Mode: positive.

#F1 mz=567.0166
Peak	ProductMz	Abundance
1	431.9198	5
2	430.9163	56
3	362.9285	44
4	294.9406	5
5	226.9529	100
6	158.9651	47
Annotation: Reads as inorganic or metal-containing ion. (p = 0.80). Retention time: 105 s.

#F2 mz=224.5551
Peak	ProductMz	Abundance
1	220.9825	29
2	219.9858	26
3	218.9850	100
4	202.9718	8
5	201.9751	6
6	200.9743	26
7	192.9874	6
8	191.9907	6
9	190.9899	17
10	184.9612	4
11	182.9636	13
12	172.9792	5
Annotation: Reads as inorganic or metal-containing ion. (p = 0.65). Retention time: 88 s.

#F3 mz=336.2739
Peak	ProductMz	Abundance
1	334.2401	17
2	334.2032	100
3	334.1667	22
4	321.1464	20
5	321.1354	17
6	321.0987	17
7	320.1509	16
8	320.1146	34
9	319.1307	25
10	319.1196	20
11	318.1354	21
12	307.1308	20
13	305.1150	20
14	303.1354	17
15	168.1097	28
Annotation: Tentative composition C17H38NO5+. The call may need more than this one scan. Retention time: 440 s.

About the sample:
Listed for the study as a whole: Synechococcus, environmental samples
Acquired on: solariX
Preparation in this study: Solid-phase extraction of DOM (PPL), LC-MS/MS in positive mode on a solariX instrument.
Material: marine dissolved organic matter extract
Method: positive mode MS2, solariX
Data set: DOM Interlab-LCMS 2021- Lab 023
